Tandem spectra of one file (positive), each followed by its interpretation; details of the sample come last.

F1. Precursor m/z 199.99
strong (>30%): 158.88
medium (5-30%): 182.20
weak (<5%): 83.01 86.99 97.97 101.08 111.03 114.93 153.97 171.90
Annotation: Reads as inorganic or metal-containing ion. Confidence 0.65. tR 1575 s. Energy setting: 35.

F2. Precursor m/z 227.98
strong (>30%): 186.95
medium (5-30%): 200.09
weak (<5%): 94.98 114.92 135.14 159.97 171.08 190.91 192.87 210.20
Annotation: Reads as inorganic or metal-containing ion. Confidence 0.65. tR 1586 s. Energy setting: 35.

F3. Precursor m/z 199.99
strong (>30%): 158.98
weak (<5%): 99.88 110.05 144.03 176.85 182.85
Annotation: Reads as inorganic or metal-containing ion. Confidence 0.65. The spectrum may be mixed. tR 1598 s. Energy setting: 35.

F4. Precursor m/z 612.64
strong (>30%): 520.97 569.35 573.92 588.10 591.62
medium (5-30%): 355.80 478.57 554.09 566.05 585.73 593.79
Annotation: Reads as inorganic or metal-containing ion. Confidence 0.65. tR 1603 s. Energy setting: 35.

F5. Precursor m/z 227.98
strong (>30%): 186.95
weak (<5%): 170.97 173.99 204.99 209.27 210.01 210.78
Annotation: Reads as inorganic or metal-containing ion. Confidence 0.65. tR 1617 s. Energy setting: 35.

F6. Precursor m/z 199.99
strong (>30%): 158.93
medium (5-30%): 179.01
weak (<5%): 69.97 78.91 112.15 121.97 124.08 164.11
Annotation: Reads as inorganic or metal-containing ion. Confidence 0.65. tR 1626 s. Energy setting: 35.

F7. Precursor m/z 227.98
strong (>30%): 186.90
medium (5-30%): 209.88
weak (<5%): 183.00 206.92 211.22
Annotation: Reads as inorganic or metal-containing ion. Confidence 0.65. tR 1641 s. Energy setting: 35.

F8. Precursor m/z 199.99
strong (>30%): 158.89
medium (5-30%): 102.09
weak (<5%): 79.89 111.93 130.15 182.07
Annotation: Reads as inorganic or metal-containing ion. Confidence 0.65. tR 1651 s. Energy setting: 35.

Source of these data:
Instrument: LTQ-FT (Thermo Fisher Scientific)
Sample metadata: blank or medium control
Title: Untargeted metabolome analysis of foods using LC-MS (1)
